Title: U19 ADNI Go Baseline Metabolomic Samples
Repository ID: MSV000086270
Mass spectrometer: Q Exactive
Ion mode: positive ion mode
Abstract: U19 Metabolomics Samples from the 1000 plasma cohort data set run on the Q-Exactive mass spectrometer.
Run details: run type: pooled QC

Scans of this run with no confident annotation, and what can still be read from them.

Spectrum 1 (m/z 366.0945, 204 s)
54.0731 : 45; 57.0342 : 60 (C3H5O+); 59.0498 : 999 (C3H7O+); 66.9965 : 59; 73.9911 : 47
77.9558 : 58; 80.9483 : 87; 82.9453 : 79; 90.9771 : 359; 117.0911 : 185
215.7690 : 74; 252.0881 : 70; 366.0940 : 953 (C18H17NNaO6+ precursor)
Annotation?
Likely formula C18H17NO6 ([M+Na]+, ion C18H17NNaO6+). Another ion of the same compound would help confirm this.

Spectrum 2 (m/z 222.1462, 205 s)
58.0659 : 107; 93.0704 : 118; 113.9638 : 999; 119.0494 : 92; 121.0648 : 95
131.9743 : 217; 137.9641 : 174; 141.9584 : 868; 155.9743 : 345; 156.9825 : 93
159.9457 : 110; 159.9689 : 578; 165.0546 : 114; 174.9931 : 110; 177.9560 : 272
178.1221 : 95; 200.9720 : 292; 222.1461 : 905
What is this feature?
Reads as inorganic or metal-containing ion.

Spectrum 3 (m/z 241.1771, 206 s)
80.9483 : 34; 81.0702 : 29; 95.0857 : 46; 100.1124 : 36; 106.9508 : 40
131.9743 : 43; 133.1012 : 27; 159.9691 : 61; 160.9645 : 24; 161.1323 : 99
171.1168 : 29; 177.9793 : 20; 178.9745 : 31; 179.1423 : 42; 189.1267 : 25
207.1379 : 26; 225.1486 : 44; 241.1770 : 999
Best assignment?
Best ion formula, uncertain: C12H26NaO3+. The call may need more than this one scan.

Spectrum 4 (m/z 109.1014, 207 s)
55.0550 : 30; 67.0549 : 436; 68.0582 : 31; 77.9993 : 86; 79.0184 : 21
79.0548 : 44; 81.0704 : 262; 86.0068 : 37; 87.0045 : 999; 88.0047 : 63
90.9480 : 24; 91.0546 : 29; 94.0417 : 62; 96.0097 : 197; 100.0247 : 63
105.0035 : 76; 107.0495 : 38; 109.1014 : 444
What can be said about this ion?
Ion formula C8H13+; adduct and structure open. A better scan would help confirm this.

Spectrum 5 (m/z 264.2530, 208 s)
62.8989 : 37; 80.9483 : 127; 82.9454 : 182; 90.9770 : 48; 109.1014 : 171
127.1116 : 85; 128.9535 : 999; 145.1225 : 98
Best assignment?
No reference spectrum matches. Formula: undetermined.

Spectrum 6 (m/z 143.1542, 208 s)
62.9297 : 50; 72.0814 : 325 (C4H10N+); 79.0184 : 48; 84.9602 : 936; 85.0763 : 72 (C4H9N2+)
97.0079 : 110; 98.0604 : 60; 98.0969 : 86 (C6H12N+); 100.1124 : 999 (C6H14N+); 102.0133 : 75
102.9706 : 223; 103.9559 : 79; 114.1153 : 772; 115.1186 : 61; 120.0237 : 421
120.9809 : 94; 121.9662 : 317; 143.1543 : 167 (C8H19N2+ precursor)
What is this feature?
Likely formula C8H18N2 ([M+H]+, ion C8H19N2+).

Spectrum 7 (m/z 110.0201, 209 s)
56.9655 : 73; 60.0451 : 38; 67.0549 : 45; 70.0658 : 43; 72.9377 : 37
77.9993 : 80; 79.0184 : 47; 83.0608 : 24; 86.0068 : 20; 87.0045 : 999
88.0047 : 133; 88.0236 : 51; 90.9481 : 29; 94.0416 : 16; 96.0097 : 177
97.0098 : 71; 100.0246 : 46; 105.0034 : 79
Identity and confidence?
Likely magnesium adduct ion: MgC2H4N3O+. A better scan would help confirm this.

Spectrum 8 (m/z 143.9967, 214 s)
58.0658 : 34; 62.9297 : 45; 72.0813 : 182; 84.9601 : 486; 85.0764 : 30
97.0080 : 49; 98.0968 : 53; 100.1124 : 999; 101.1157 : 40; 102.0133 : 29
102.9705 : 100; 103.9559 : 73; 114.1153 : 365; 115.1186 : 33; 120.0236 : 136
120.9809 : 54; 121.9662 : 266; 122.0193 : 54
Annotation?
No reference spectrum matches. Formula: undetermined.

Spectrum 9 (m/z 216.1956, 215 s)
55.0550 : 154 (C4H7+); 69.0705 : 190 (C5H9+); 80.9483 : 999; 81.0704 : 221 (C6H9+); 83.0860 : 363 (C6H11+)
90.9770 : 243; 93.0702 : 98 (C7H9+); 95.0859 : 184 (C7H11+); 97.0652 : 127 (C6H9O+); 97.1015 : 268 (C7H13+)
107.0858 : 233 (C8H11+); 111.0805 : 109 (C7H11O+); 121.1012 : 183 (C9H13+); 125.0961 : 111; 163.1479 : 600 (C12H19+)
164.1514 : 107; 181.1584 : 351 (C12H21O+); 198.1850 : 181 (C12H24NO+)
What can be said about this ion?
Ion formula C12H26NO2+; adduct and structure open.
Ranked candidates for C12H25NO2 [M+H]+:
12-hydroxydodecanamide, NC(=O)CCCCCCCCCCCO: 15%
3-hydroxydodecanamide, CCCCCCCCCC(O)CC(N)=O: 7%
none of these: 78%

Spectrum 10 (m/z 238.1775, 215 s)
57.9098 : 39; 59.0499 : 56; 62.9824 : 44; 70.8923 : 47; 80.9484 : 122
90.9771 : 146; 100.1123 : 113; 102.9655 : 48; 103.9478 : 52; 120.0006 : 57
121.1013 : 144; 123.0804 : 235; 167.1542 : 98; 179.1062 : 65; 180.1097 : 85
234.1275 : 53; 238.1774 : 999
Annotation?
Ion formula C12H25NNaO2+; adduct and structure open. Another ion of the same compound would help confirm this.

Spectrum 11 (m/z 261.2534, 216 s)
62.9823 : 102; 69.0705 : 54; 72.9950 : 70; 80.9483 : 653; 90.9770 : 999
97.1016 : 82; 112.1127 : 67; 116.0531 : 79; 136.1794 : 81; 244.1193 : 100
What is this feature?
Best ion formula, uncertain: C14H33N2O2+. Another ion of the same compound would help confirm this. Much of the strong signal is not assigned to this ion.

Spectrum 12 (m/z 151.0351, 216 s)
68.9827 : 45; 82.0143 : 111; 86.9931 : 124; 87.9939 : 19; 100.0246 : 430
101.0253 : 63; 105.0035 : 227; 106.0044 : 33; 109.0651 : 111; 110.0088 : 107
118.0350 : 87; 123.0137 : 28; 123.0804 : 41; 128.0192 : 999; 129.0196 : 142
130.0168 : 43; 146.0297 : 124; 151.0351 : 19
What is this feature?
Likely magnesium adduct ion: MgC5H7N2O2+.

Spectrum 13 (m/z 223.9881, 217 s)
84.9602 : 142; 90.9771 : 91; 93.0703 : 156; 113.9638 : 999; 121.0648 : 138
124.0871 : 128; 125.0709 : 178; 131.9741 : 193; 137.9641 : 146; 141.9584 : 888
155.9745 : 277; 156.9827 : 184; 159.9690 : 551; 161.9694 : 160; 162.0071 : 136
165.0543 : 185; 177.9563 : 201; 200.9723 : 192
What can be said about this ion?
Reads as inorganic or metal-containing ion.

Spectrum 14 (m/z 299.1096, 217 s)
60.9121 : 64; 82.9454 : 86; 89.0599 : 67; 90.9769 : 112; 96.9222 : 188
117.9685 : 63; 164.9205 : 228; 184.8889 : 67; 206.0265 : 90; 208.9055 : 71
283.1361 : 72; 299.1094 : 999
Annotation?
Ion formula C12H20NaO7+; adduct and structure open. Another ion of the same compound would help confirm this.

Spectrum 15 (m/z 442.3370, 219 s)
57.0342 : 72 (C3H5O+); 59.0498 : 999 (C3H7O+); 60.0532 : 30; 80.9483 : 14; 90.9769 : 63
115.0756 : 30; 117.0911 : 373 (C6H13O2+); 164.0789 : 13; 175.1326 : 127 (C9H19O3+); 199.2436 : 15
233.1738 : 37; 251.1848 : 32; 277.0765 : 14; 315.0579 : 15; 373.4361 : 15
384.4381 : 16; 425.3115 : 28; 427.2613 : 15
What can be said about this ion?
[M+NH4]+ of C21H44O8, probably PPG (7), CC(O)COC(C)COC(C)COC(C)COC(C)COC(C)COC(C)CO. Class: Organooxygen compounds.
Ranked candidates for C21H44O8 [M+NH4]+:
PPG (7), CC(O)COC(C)COC(C)COC(C)COC(C)COC(C)COC(C)CO: 85%
CC(O)COCC(C)OCC(C)OCC(C)OCC(C)OCC(C)OCC(C)O: 3%
none of these: 12%

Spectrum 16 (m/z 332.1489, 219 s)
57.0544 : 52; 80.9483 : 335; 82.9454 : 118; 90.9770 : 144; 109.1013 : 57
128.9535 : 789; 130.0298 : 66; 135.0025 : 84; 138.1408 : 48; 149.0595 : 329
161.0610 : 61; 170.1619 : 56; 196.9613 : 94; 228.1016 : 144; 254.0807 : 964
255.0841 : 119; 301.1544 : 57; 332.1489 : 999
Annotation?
Best ion formula, uncertain: C18H22NO5+.

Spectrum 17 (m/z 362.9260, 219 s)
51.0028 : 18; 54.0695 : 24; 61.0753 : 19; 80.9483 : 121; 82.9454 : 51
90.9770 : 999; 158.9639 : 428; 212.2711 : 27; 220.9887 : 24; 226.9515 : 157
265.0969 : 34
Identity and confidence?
Likely salt cluster ion: C5H5O10Na6+.

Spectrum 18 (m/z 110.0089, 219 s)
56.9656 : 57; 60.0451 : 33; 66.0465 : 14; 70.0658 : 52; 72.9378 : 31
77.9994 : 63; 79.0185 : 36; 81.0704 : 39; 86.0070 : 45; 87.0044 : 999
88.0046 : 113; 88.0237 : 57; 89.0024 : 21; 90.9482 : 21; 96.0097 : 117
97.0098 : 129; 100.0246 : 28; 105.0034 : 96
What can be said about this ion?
Likely magnesium adduct ion: MgC3H4NO2+.

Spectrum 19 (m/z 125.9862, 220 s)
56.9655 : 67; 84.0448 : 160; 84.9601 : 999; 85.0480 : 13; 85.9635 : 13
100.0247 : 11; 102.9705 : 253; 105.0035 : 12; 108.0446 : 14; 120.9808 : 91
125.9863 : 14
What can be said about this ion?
Likely calcium adduct ion: CaC3H4NO2+.

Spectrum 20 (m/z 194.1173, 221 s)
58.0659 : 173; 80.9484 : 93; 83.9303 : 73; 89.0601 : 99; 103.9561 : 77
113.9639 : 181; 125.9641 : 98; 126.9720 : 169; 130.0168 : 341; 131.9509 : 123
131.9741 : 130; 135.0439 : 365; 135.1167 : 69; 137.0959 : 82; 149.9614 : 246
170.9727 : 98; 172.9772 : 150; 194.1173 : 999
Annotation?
Ion formula C11H16NO2+; adduct and structure open. A better scan would help confirm this.

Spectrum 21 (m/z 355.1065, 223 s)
80.9484 : 110; 82.9453 : 238; 90.9771 : 999; 128.9537 : 41; 158.9636 : 43
168.0765 : 46 (C7H10N3O2+); 200.0818 : 100 (C11H10N3O+); 220.9343 : 485; 243.0875 : 182 (C12H11N4O2+); 244.0952 : 153 (C12H12N4O2+•)
257.1028 : 122 (C13H13N4O2+); 259.1186 : 870 (C13H15N4O2+); 260.1224 : 127; 288.9219 : 203; 305.0698 : 949 (C13H13N4O3S+)
306.0729 : 107; 308.8992 : 81; 323.0805 : 69 (C13H15N4O4S+)
Identity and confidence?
Likely formula C14H18N4O5S ([M+H]+, ion C14H19N4O5S+). A better scan would help confirm this.

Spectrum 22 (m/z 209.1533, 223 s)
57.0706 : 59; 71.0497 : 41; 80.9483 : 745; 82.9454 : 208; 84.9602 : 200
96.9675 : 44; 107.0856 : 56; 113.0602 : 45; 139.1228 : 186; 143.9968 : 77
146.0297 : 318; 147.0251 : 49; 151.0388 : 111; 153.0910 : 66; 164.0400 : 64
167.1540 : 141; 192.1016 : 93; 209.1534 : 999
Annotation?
Ion formula C13H21O2+; adduct and structure open. A better scan would help confirm this. Much of the strong signal is not assigned to this ion.

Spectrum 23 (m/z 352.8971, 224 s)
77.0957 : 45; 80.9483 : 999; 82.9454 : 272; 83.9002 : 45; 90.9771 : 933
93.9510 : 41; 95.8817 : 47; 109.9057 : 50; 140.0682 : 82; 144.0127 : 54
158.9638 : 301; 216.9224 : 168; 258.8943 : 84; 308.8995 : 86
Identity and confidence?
Reads as inorganic or metal-containing ion.

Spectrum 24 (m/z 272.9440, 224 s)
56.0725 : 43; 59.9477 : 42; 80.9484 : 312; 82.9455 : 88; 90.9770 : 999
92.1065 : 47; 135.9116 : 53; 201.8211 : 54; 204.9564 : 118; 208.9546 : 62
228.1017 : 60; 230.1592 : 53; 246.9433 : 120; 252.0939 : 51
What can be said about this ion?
Reads as inorganic or metal-containing ion.

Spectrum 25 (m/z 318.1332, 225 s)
59.9328 : 21; 80.9484 : 48; 90.9771 : 66; 154.0622 : 23; 200.1068 : 70 (C13H14NO+)
228.1017 : 78 (C14H14NO2+); 229.1055 : 38; 229.8954 : 31; 231.0849 : 31; 233.0929 : 26
260.1869 : 27; 272.0913 : 433 (C15H14NO4+); 273.0947 : 60; 290.1018 : 999 (C15H16NO5+); 291.1050 : 234
297.7657 : 28
Best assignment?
Likely formula C17H19NO5 ([M+H]+, ion C17H20NO5+). A better scan would help confirm this.
Ranked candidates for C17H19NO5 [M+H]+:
CCC1(CC(=O)O)OCCc2c1[nH]c1c(CC(=O)O)cccc21 (in silico): 12%
none of these: 88%
